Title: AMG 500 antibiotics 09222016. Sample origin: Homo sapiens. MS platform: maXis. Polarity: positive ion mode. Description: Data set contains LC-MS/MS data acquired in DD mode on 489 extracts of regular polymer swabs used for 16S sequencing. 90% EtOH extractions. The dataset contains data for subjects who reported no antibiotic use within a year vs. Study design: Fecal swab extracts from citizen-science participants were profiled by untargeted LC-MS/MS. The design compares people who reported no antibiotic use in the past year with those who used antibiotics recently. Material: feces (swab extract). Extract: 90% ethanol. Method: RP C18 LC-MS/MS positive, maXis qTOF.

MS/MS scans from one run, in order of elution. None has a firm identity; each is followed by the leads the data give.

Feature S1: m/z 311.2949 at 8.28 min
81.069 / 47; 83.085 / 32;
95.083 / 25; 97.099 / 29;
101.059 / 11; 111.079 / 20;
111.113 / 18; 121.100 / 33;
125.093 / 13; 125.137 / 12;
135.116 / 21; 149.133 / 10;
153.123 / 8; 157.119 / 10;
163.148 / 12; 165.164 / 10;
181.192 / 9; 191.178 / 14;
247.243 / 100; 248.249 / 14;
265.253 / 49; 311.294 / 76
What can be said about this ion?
Composition C20H39O2+; not identified further.

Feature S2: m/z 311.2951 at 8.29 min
79.055 / 13 "C6H7+"; 81.069 / 20 "C6H9+";
83.085 / 32 "C6H11+"; 93.068 / 12;
95.084 / 22 "C7H11+"; 97.064 / 24 "C6H9O+";
97.101 / 35 "C7H13+"; 107.085 / 16 "C8H11+";
109.102 / 23; 111.081 / 20 "C7H11O+";
111.118 / 31; 121.100 / 24 "C9H13+";
135.115 / 29; 137.130 / 14;
139.110 / 19; 163.146 / 19;
177.165 / 14; 223.206 / 14 "C15H27O+ loss of C5H12O";
247.243 / 100; 248.247 / 20;
265.252 / 72 "C18H33O+ loss of C2H6O"; 311.295 / 58 "C20H39O2+ (precursor)"
Which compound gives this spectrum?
Composition C20H39O2+; not identified further. Likely class: Fatty Acyls. A better scan would help confirm this. Confidence 0.98.

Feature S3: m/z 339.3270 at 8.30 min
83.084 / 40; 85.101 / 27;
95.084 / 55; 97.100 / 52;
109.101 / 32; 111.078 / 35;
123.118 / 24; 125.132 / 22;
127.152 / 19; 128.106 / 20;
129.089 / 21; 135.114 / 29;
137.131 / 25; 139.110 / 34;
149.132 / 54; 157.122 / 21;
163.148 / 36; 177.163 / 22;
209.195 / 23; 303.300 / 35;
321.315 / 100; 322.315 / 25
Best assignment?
Composition C22H43O2+; not identified further. A better scan would help confirm this.

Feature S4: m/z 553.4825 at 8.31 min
81.069 / 13 "C6H9+"; 83.085 / 25 "C6H11+";
93.068 / 14; 95.085 / 23 "C7H11+";
97.099 / 26; 109.100 / 20 "C8H13+";
111.117 / 39 "C8H15+"; 121.102 / 20 "C9H13+";
123.116 / 19 "C9H15+"; 125.132 / 17 "C9H17+";
135.117 / 15 "C10H15+"; 237.222 / 52;
245.227 / 38; 255.229 / 16;
262.254 / 46; 263.237 / 100 "C18H31O+";
264.239 / 18; 279.231 / 22 "C18H31O2+";
281.249 / 15; 517.466 / 16;
534.490 / 27; 550.630 / 17
Annotation?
Ion formula probably C34H65O5+. Confidence 0.55.

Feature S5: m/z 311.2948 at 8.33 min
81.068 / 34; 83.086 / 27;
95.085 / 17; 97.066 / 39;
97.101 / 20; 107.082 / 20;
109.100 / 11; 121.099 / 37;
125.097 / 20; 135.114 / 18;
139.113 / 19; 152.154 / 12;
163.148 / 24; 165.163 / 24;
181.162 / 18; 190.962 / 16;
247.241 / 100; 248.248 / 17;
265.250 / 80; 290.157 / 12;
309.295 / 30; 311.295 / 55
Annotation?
Likely formula C20H38O2 ([M+H]+, ion C20H39O2+).

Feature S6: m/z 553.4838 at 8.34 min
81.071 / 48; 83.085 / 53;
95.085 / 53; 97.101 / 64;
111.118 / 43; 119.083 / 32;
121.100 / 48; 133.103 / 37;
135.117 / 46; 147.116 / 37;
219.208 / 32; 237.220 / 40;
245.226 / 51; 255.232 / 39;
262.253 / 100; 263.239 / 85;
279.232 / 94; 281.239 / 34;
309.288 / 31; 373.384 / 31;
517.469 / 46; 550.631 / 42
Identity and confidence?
By mass alone: 147.116 C11H15+, 135.117 C10H15+, 121.100 C9H13+, 97.101 C7H13+, 95.085 C7H11+, 83.085 C6H11+.

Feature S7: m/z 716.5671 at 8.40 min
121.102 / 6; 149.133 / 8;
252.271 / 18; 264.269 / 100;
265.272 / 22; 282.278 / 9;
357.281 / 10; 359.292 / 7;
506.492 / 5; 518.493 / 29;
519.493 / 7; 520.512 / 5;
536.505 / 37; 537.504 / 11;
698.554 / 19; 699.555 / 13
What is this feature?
Ion formula probably C40H78NO9+. This spectrum alone may not be enough to confirm it.

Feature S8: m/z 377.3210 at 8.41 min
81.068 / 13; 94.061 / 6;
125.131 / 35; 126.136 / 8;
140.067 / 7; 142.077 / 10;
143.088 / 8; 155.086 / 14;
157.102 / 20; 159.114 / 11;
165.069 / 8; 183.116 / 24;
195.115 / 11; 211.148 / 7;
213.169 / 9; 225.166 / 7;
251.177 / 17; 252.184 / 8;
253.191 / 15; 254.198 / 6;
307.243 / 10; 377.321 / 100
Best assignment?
Composition C28H41+; not identified further. A better scan would help confirm this.

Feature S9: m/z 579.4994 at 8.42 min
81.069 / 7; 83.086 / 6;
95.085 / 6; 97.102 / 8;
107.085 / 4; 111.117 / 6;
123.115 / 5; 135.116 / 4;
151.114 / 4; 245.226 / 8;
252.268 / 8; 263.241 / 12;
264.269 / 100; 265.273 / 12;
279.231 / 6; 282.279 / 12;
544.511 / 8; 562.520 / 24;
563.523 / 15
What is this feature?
By mass alone: 111.117 C8H15+, 95.085 C7H11+, 83.086 C6H11+.

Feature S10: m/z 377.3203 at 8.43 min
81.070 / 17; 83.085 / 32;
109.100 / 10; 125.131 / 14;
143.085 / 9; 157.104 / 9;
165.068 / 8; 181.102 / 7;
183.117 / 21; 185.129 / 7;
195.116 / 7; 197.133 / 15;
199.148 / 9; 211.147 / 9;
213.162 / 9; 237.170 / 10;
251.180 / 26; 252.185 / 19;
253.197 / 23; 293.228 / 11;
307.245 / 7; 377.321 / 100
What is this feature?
By mass alone: 143.085 C11H11+, 83.085 C6H11+, 81.070 C6H9+.

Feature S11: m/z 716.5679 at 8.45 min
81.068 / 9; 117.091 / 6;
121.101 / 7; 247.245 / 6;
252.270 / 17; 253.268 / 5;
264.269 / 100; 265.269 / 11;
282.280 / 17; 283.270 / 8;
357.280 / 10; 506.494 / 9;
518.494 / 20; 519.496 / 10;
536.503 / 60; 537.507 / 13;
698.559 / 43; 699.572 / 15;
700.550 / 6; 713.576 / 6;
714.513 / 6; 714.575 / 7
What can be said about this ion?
Ion formula probably C40H78NO9+. This spectrum alone may not be enough to confirm it.

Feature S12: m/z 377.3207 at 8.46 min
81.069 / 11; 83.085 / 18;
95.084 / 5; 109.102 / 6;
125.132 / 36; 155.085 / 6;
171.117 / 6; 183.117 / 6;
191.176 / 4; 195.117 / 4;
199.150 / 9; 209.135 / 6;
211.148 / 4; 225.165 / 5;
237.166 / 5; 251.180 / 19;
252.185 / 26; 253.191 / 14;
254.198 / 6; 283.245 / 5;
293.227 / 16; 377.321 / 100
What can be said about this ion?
Composition C28H41+; not identified further. A better scan would help confirm this.

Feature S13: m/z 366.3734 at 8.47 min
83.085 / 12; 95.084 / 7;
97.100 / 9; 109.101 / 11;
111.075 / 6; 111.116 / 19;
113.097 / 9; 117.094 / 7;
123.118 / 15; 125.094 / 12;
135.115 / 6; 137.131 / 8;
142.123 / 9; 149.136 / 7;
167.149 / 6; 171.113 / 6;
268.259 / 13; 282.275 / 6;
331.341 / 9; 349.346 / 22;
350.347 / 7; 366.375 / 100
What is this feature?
Neutral losses: NH3 to 349.346. By mass alone: 109.101 C8H13+, 83.085 C6H11+.

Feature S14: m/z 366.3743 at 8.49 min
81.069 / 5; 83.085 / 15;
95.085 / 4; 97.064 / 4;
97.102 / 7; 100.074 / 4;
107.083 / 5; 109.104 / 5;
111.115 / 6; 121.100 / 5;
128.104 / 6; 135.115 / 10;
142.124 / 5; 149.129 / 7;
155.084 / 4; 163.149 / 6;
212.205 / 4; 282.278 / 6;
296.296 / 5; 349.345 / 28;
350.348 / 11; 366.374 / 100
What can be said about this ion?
Composition C24H48NO+; not identified further. A better scan would help confirm this.

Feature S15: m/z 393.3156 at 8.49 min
83.087 / 4; 95.085 / 3 "C7H11+";
109.100 / 2 "C8H13+"; 129.071 / 2;
145.101 / 2 "C11H13+"; 157.098 / 2;
165.069 / 3 "C13H9+"; 170.108 / 2;
173.096 / 3 "C12H13O+"; 183.117 / 5 "C14H15+";
197.132 / 3 "C15H17+"; 199.110 / 3 "C14H15O+";
209.131 / 7; 211.145 / 2;
215.141 / 2; 223.142 / 3;
224.154 / 3; 241.159 / 2;
253.159 / 7 "C18H21O+"; 268.181 / 34 "C19H24O+•";
269.186 / 3; 393.315 / 100 "C28H41O+ (precursor)"
What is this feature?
Likely formula C28H40O ([M+H]+, ion C28H41O+). Confidence 0.71.
Chance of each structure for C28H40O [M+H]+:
- Ergosta-4,6,8(14),22-tetraen-3-one, CC(C)C(C)C=CC(C)C1CCC2=C3C=CC4=CC(=O)CCC4(C)C3CCC21C 0.41
- other 0.59

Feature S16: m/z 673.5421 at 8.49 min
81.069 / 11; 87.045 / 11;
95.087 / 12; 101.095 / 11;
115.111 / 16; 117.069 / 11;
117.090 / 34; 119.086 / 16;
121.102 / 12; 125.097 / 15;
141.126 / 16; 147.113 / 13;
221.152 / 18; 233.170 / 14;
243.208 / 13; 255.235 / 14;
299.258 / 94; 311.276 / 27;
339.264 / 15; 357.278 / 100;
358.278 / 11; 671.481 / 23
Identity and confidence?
Ion formula probably C42H73O6+. A better scan would help confirm this.

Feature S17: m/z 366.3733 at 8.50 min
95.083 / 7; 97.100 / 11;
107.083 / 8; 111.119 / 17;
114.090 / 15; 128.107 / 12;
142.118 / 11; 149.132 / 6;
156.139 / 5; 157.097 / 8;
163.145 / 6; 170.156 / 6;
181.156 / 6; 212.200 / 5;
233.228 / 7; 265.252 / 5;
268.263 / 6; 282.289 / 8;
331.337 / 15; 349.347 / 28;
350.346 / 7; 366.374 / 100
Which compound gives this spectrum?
By mass alone: 149.132 C11H17+, 128.107 C7H14NO+.

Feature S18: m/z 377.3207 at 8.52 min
81.069 / 12 "C6H9+"; 83.085 / 18 "C6H11+";
125.131 / 19; 143.086 / 5;
155.085 / 5 "C12H11+"; 157.101 / 7 "C12H13+";
169.101 / 5 "C13H13+"; 183.117 / 20 "C14H15+";
195.117 / 4 "C15H15+"; 197.132 / 5 "C15H17+";
199.148 / 7 "C15H19+"; 211.146 / 5 "C16H19+";
213.165 / 5; 225.163 / 7 "C17H21+";
237.165 / 6; 251.178 / 22 "C19H23+";
252.187 / 25 "C19H24+•"; 253.195 / 20;
254.192 / 4; 293.226 / 10 "C22H29+ loss of C6H12";
297.257 / 5 "C22H33+ loss of C6H8"; 377.320 / 100 "C28H41+ (precursor)"
What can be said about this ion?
Ion formula probably C28H41+. Confidence 0.73.
Chance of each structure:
- CC(C)C(C)C=CC(C)C1CC=C2C3=C(CCC21C)C1(C)CCC(O)CC1=CC3 as [M+H-H2O]+ 0.08
- CC(C)C(C)C=CC(C)C1CCC2C3=CC=C4C=CCCC4(C)C3=CCC21C as [M+H]+ 0.07
- other 0.85

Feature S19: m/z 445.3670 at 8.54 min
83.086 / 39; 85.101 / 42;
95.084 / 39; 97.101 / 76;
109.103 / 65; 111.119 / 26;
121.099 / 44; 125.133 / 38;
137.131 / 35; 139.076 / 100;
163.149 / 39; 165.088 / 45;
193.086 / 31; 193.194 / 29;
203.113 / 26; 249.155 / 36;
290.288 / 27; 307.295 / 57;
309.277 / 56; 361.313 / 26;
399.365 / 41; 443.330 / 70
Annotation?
Ion formula probably C29H49O3+.

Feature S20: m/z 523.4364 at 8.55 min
81.069 / 23 "C6H9+"; 95.085 / 25 "C7H11+";
97.099 / 8; 109.101 / 15 "C8H13+";
121.101 / 21 "C9H13+"; 123.117 / 11 "C9H15+";
129.056 / 12; 135.116 / 8 "C10H15+";
163.147 / 68 "C12H19+"; 181.159 / 86 "C12H21O+";
182.162 / 9; 187.147 / 10 "C14H19+";
205.158 / 16 "C14H21O+"; 223.169 / 31 "C14H23O2+";
224.238 / 16; 236.237 / 100;
241.179 / 61 "C14H25O3+"; 254.247 / 12;
463.416 / 10; 487.411 / 11;
490.464 / 15; 508.476 / 17
Annotation?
Likely formula C32H58O5 ([M+H]+, ion C32H59O5+). Confidence 0.81.

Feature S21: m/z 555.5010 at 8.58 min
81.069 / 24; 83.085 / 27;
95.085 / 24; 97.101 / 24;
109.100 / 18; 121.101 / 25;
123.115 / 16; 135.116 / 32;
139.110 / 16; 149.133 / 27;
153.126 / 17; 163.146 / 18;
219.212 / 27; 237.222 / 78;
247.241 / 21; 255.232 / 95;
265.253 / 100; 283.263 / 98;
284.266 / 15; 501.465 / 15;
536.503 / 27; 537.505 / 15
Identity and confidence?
Composition C34H67O5+; not identified further.

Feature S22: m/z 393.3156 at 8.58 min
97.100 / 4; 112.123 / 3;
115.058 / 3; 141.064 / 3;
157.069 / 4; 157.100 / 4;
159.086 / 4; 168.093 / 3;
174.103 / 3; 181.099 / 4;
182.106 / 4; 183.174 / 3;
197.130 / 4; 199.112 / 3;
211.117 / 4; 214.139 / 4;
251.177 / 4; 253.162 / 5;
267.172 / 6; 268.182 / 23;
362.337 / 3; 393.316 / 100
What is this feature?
By mass alone: 97.100 C7H13+.
